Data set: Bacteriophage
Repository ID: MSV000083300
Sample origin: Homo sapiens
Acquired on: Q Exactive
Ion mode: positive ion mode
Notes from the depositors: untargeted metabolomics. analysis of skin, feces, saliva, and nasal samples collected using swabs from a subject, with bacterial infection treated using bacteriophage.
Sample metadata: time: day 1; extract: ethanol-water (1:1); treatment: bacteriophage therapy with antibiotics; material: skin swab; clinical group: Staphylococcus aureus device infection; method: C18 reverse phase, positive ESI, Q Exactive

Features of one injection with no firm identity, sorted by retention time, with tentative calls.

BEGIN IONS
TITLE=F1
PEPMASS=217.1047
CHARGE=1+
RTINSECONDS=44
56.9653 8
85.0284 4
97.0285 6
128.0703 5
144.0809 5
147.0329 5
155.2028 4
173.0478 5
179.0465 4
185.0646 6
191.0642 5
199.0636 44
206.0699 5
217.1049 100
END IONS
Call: No annotation.

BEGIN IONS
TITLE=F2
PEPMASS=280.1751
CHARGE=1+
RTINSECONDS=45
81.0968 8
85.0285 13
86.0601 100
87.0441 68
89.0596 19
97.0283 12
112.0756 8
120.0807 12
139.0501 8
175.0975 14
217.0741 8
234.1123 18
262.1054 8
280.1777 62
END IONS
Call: Tentative formulas, best first: C12H26NO6+, score 0.53. Assuming C12H26NO6+: peaks explained: 97.0283 C5H5O2+, 89.0596 C4H9O2+, 87.0441 C4H7O2+, 85.0285 C4H5O2+.

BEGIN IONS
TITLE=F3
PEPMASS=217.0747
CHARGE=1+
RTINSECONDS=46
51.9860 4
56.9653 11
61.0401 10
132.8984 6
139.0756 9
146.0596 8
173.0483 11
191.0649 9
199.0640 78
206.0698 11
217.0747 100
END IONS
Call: Precursor loses H2O to 199.0640. Fragments with one fitting formula: 139.0756 C8H11O2+.

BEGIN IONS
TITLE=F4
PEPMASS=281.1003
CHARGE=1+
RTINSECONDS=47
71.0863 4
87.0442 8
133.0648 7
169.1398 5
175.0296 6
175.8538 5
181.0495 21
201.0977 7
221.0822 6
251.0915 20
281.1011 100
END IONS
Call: Best ion formula, uncertain: C12H18NaO6+. A better scan would help confirm this.

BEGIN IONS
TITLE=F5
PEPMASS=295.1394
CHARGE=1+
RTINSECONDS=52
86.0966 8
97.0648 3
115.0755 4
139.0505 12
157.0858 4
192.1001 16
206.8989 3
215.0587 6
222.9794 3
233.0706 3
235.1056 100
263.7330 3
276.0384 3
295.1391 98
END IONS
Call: Fragments with one fitting formula: 139.0505 C6H7N2O2+, 86.0966 C5H12N+.

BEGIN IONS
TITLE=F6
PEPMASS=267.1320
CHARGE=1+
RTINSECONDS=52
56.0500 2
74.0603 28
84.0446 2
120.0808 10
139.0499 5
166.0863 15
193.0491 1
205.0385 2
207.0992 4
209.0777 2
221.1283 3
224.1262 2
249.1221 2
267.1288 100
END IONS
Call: Fragments with one fitting formula: 139.0499 C6H7N2O2+, 120.0808 C8H10N+, 84.0446 C4H6NO+, 74.0603 C3H8NO+, 56.0500 C3H6N+.

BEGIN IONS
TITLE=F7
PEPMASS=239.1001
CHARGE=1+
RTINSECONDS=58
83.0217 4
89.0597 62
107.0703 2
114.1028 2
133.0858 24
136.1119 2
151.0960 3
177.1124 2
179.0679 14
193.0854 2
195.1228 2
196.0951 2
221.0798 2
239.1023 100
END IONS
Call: Tentative formulas, best first: C9H16N2NaO4+, score 0.12. Fragments with one fitting formula: 133.0858 C6H13O3+, 89.0597 C4H9O2+.

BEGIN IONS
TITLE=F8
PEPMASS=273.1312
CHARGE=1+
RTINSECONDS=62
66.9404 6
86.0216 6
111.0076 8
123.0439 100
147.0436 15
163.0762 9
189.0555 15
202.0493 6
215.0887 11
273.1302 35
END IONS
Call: Fragments with one fitting formula: 123.0439 C7H7O2+, 111.0076 C5H3O3+.

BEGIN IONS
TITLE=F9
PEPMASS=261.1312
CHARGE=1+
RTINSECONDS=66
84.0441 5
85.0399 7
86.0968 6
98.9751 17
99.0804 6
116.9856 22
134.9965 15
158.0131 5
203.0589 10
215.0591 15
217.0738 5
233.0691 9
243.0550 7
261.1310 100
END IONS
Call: Fragments with one fitting formula: 99.0804 C6H11O+, 86.0968 C5H12N+, 85.0399 C3H5N2O+, 84.0441 C4H6NO+.

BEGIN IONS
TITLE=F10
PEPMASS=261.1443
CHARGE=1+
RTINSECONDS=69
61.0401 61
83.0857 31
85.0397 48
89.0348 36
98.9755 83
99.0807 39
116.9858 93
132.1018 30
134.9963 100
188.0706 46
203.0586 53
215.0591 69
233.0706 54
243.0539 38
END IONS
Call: Composition C11H21N2O5+; not identified further. A better scan would help confirm this.

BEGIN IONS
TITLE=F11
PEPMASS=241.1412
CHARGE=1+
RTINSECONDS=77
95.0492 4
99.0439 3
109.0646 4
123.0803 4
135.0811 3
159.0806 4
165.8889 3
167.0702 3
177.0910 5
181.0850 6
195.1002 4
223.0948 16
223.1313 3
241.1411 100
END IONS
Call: Precursor loses H2O to 223.1313, C2H6O to 195.1002.

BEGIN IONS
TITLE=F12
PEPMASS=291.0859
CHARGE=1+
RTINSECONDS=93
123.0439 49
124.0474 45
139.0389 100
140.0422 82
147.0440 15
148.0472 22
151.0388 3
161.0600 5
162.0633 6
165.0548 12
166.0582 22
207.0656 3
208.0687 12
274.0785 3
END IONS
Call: [M+H]+ of C15H14O6, probably epicatechin, Oc1cc(O)c2c(c1)OC(c1ccc(O)c(O)c1)C(O)C2. Some main peaks are unassigned, so the spectrum may be mixed.

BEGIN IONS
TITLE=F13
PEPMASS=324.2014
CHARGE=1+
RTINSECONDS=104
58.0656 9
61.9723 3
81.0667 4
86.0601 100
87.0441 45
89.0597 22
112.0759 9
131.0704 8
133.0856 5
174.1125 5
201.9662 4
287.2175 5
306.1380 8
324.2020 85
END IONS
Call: Best ion formula, uncertain: C14H30NO7+.
Chance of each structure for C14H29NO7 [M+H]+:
- CC(=O)NCCOCCOCCOCCOCCOCCO, p=0.21
- NCCCC(=O)OCCOCCOCCOCCOCCO (in silico), p=0.07
- CC(=O)OCCOCCOCCOCCOCCOCCN, p=0.04
- other, p=0.68
Assigned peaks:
- 324.2020 C14H30NO7+ precursor
- 174.1125 C8H16NO3+
- 133.0856 C6H13O3+
- 131.0704 C6H11O3+
- 112.0759 C6H10NO+
- 89.0597 C4H9O2+
- 87.0441 C4H7O2+
- 86.0601 C4H8NO+
- 58.0656 C3H8N+

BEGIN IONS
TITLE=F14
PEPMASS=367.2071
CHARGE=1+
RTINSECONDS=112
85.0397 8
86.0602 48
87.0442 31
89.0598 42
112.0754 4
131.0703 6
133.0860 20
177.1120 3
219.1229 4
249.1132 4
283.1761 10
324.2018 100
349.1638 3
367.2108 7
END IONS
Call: Tentative formulas, best first: C15H31N2O8+, score 0.66. Assuming C15H31N2O8+: fragment formulas: 324.2018 C14H30NO7+, 283.1761 C12H27O7+, 219.1229 C10H19O5+, 133.0860 C6H13O3+, 131.0703 C6H11O3+, 112.0754 C6H10NO+, 89.0598 C4H9O2+, 87.0442 C4H7O2+, 86.0602 C4H8NO+, 85.0397 C3H5N2O+. Precursor loses HNCO to 324.2018.

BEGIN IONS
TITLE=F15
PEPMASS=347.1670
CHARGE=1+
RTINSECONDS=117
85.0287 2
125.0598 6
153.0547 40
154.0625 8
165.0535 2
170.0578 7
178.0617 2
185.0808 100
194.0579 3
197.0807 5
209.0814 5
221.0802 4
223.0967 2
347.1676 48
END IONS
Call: Best ion formula, uncertain: C14H28NaO8+. This ion alone may not settle the call.
Assigned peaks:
- 347.1676 C14H28NaO8+ precursor
- 209.0814 C11H13O4+
- 185.0808 C9H13O4+
- 153.0547 C8H9O3+
- 125.0598 C7H9O2+

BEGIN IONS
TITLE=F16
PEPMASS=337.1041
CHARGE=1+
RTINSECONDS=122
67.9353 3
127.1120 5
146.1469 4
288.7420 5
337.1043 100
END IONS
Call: Best ion formula, uncertain: C18H18NaO5+. This ion alone may not settle the call.

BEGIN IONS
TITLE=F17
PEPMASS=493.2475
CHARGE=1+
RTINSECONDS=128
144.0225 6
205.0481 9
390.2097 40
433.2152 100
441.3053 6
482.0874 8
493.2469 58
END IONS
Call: Tentative formulas, best first: C24H37N4O5S+, score 0.10.

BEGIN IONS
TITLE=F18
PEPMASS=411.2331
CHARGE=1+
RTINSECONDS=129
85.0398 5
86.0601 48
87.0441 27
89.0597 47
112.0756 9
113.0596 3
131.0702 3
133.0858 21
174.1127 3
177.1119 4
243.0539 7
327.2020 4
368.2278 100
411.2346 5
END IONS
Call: Tentative formulas, best first: C17H35N2O9+, score 0.54. Assuming C17H35N2O9+: peaks explained: 368.2278 C16H34NO8+, 177.1119 C8H17O4+, 133.0858 C6H13O3+, 112.0756 C6H10NO+, 89.0597 C4H9O2+, 87.0441 C4H7O2+, 86.0601 C4H8NO+, 85.0398 C3H5N2O+. Precursor loses HNCO to 368.2278.

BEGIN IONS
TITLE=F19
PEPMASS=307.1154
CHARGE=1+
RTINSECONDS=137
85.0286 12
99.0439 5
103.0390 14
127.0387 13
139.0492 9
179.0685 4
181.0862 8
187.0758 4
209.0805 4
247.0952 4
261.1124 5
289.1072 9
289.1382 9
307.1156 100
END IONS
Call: Best ion formula, uncertain: C14H20NaO6+. A better scan would help confirm this.
Chance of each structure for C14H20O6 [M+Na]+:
- C=C(C)C(=O)OCCOC(=O)C1CCCCC1C(=O)O, p=0.13
- other, p=0.87
Assigned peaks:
- 307.1156 C14H20NaO6+ precursor
- 209.0805 C11H13O4+ (C3H7NaO2 lost)
- 187.0758 C12H11O2+
- 181.0862 C10H13O3+
- 179.0685 C8H12NaO3+
- 127.0387 C6H7O3+
- 103.0390 C4H7O3+
- 99.0439 C5H7O2+
- 85.0286 C4H5O2+

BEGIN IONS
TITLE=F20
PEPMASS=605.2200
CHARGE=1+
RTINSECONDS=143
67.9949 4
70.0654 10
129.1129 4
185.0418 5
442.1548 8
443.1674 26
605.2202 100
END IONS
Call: Precursor loses C6H10O5 to 443.1674. Fragments with one fitting formula: 70.0654 C4H8N+.

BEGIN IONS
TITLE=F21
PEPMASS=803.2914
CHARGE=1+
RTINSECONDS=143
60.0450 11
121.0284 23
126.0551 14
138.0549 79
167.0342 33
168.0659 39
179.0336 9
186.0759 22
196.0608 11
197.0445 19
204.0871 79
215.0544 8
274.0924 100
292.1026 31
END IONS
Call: C31H51N2O22+; most likely C31H52N2O23 as [M+H-H2O]+. No structure assigned. Class: Organooxygen compounds.
Chance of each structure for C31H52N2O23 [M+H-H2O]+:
- CA19-9, CC(=O)NC(C=O)C(OC1OC(CO)C(O)C(OC2(C(=O)O)CC(O)C(NC(C)=O)C(C(O)C(O)CO)O2)C1O)C(OC1OC(C)C(O)C(O)C1O)C(O)CO, p=0.30
- Glycan 3'-Sialyl Lewis X, CC(=O)NC1C(O)CC(OC2C(O)C(CO)OC(OC3C(CO)OC(O)C(NC(C)=O)C3OC3OC(C)C(O)C(O)C3O)C2O)(C(=O)O)OC1C(O)C(O)CO, p=0.27
- Glycan 3'-Sialyl Lewis a, CC(=O)NC1C(O)CC(OC2C(O)C(CO)OC(OC3C(NC(C)=O)C(O)OC(CO)C3OC3OC(C)C(O)C(O)C3O)C2O)(C(=O)O)OC1C(O)C(O)CO, p=0.06
- CC(=O)NC1C(O)CC(OCC2OC(OC3C(CO)OC(O)C(NC(C)=O)C3OC3OC(C)C(O)C(O)C3O)C(O)C(O)C2O)(C(=O)O)OC1C(O)C(O)CO, p=0.04
- other, p=0.33
Assigned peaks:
- 292.1026 C11H18NO8+
- 274.0924 C11H16NO7+
- 215.0544 C9H11O6+
- 204.0871 C8H14NO5+
- 197.0445 C9H9O5+
- 196.0608 C9H10NO4+
- 186.0759 C8H12NO4+
- 179.0336 C9H7O4+
- 168.0659 C8H10NO3+
- 167.0342 C8H7O4+
- 138.0549 C7H8NO2+
- 126.0551 C6H8NO2+
- 121.0284 C7H5O2+
- 60.0450 C2H6NO+

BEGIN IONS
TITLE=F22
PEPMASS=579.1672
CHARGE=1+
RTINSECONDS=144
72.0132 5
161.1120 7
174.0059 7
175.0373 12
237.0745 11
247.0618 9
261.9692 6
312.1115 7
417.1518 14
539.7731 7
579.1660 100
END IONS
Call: Composition C25H32NaO14+; not identified further. A better scan would help confirm this.

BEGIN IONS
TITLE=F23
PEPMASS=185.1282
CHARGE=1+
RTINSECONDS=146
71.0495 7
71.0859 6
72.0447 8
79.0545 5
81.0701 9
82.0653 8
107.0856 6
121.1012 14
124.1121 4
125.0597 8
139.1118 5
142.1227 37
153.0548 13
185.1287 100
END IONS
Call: C9H17N2O2+; most likely C9H16N2O2 as [M+H]+. No structure assigned.
Assigned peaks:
- 185.1287 C9H17N2O2+ precursor
- 142.1227 C8H16NO+ (HNCO lost)
- 125.0597 C7H9O2+ (C2H8N2 lost)
- 124.1121 C8H14N+ (CH3NO2 lost)
- 107.0856 C8H11+ (CH6N2O2 lost)
- 82.0653 C5H8N+
- 81.0701 C6H9+
- 79.0545 C6H7+
- 72.0447 C3H6NO+
- 71.0859 C5H11+
- 71.0495 C4H7O+

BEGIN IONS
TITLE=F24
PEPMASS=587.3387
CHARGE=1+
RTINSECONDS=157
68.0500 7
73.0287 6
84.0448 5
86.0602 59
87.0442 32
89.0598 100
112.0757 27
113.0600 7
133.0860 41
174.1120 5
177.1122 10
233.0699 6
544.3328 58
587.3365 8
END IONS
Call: Tentative formulas, best first: C25H51N2O13+, score 0.18. Precursor loses HNCO to 544.3328. Fragments with one fitting formula: 133.0860 C6H13O3+, 113.0600 C6H9O2+, 112.0757 C6H10NO+, 89.0598 C4H9O2+, 87.0442 C4H7O2+, 86.0602 C4H8NO+, 84.0448 C4H6NO+, 73.0287 C3H5O2+, 68.0500 C4H6N+.

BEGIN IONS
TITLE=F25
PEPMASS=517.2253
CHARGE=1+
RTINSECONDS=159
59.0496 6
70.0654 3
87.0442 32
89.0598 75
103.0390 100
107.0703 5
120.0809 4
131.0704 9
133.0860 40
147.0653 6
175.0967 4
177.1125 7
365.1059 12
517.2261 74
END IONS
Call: C22H38NaO12+; most likely C22H38O12 as [M+Na]+. No structure assigned.
Assigned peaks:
- 517.2261 C22H38NaO12+ precursor
- 365.1059 C12H22NaO11+
- 177.1125 C8H17O4+
- 147.0653 C6H11O4+
- 133.0860 C6H13O3+
- 131.0704 C6H11O3+
- 107.0703 C4H11O3+
- 103.0390 C4H7O3+
- 89.0598 C4H9O2+
- 87.0442 C4H7O2+
- 59.0496 C3H7O+

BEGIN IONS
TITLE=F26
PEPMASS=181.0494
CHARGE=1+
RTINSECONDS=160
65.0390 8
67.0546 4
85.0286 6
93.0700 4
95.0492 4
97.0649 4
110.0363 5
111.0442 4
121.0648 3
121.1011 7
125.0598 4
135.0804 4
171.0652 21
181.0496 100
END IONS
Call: [M+H-H2O]+ of C9H10O5; best candidate, uncertain: Syringic acid, COc1cc(C(=O)O)cc(OC)c1O.
Chance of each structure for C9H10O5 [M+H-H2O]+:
- Syringic acid, COc1cc(C(=O)O)cc(OC)c1O, p=0.56
- 3-Hydroxy-4,5-dimethoxybenzoic acid, COc1cc(C(=O)O)cc(O)c1OC, p=0.05
- other, p=0.39
Assigned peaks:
- 181.0496 C9H9O4+ precursor
- 125.0598 C7H9O2+ (C2O2 lost)
- 111.0442 C6H7O2+ (C3H2O2 lost)
- 110.0363 C6H6O2+•
- 97.0649 C6H9O+ (C3O3 lost)
- 95.0492 C6H7O+ (C3H2O3 lost)
- 93.0700 C7H9+ (C2O4 lost)
- 85.0286 C4H5O2+ (C5H4O2 lost)
- 67.0546 C5H7+
- 65.0390 C5H5+

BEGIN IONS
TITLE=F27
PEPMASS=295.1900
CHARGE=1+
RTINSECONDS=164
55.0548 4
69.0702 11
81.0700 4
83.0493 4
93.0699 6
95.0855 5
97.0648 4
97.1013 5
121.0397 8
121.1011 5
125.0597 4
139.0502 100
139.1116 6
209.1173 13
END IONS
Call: Best ion formula, uncertain: C17H27O4+. Some main peaks are unassigned, so the spectrum may be mixed.

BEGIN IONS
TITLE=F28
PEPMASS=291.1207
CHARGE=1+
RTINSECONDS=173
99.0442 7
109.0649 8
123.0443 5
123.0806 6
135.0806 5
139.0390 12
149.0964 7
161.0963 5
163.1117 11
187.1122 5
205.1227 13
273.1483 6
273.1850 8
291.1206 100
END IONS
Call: C14H20NaO5+; most likely C14H20O5 as [M+Na]+. No structure assigned.
Assigned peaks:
- 291.1206 C14H20NaO5+ precursor
- 205.1227 C13H17O2+ (CH3NaO3 lost)
- 187.1122 C13H15O+
- 163.1117 C11H15O+
- 161.0963 C11H13O+
- 149.0964 C10H13O+
- 139.0390 C7H7O3+
- 135.0806 C9H11O+
- 123.0806 C8H11O+
- 123.0443 C7H7O2+
- 109.0649 C7H9O+
- 99.0442 C5H7O2+

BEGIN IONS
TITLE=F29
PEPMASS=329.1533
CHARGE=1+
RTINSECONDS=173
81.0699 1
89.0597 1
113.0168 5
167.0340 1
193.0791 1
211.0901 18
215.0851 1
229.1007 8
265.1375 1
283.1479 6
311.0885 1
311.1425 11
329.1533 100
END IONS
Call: C15H25N2O4S+; most likely C15H24N2O4S as [M+H]+. No structure assigned.
Assigned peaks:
- 329.1533 C15H25N2O4S+ precursor
- 311.1425 C15H23N2O3S+ (H2O lost)
- 283.1479 C14H23N2O2S+ (CH2O2 lost)
- 265.1375 C14H21N2OS+ (CH2O2 + H2O lost)
- 229.1007 C10H17N2O2S+
- 215.0851 C9H15N2O2S+
- 211.0901 C10H15N2OS+
- 167.0340 C8H7O4+
- 113.0168 C4H5N2S+
